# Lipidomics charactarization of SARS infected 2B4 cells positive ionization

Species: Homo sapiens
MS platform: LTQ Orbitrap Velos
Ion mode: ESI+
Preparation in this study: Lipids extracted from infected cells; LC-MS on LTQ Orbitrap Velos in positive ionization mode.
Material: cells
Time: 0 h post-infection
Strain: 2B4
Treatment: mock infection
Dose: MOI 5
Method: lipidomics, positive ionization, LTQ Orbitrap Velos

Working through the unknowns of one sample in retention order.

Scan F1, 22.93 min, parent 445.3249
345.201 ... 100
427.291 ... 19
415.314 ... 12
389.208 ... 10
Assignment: Precursor loses CH2O to 415.314.

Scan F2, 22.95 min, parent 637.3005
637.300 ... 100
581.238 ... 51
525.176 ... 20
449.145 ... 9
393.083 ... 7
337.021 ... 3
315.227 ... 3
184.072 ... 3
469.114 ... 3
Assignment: Ion formula probably C33H51O8P2+. Estimated probability 0.61.
Candidates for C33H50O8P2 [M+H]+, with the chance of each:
- CC(C)(C)c1ccc(OP2(=O)OCC3(CO2)COP(=O)(Oc2ccc(C(C)(C)C)cc2C(C)(C)C)OC3)c(C(C)(C)C)c1: 0.41
- none of these: 0.59
Peak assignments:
- 637.300 C33H51O8P2+ (precursor)
- 581.238 C29H43O8P2+ (C4H8 lost)
- 525.176 C25H35O8P2+ (C8H16 lost)
- 469.114 C21H27O8P2+ (C12H24 lost)
- 449.145 C19H31O8P2+ (C14H20 lost)
- 393.083 C15H23O8P2+
- 337.021 C11H15O8P2+

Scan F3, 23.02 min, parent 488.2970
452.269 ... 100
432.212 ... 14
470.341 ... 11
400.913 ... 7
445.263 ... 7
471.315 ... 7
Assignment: Ion formula probably C28H42NO6+.

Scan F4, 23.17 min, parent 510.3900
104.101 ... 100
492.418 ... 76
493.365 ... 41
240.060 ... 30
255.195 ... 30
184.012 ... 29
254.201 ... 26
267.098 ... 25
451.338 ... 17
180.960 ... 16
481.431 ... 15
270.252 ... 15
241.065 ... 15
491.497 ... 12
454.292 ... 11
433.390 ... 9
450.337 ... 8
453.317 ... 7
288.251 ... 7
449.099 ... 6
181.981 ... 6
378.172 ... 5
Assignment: Composition C26H57NO6P+; not identified further. A better scan would help confirm this.

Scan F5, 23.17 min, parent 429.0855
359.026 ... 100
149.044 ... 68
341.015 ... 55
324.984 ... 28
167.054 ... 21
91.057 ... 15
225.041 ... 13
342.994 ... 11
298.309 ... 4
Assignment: Reads as siloxane background ion. Estimated probability 0.95.

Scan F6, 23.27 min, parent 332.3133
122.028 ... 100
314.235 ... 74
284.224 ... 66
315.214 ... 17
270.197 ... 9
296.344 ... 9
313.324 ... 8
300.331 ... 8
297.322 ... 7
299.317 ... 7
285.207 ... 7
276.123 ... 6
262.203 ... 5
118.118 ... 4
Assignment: Ion formula probably C19H42NO3+.

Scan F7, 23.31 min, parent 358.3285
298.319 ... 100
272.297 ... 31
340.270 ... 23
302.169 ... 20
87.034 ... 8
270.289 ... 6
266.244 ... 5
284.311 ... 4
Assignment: Ion formula probably C21H44NO3+. A better scan would help confirm this.

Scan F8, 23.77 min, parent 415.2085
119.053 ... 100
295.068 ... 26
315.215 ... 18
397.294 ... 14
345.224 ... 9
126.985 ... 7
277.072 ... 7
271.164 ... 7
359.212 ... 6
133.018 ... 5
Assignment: Ion formula probably C24H31O6+. A better scan would help confirm this. Much of the strong signal is not assigned to this ion.
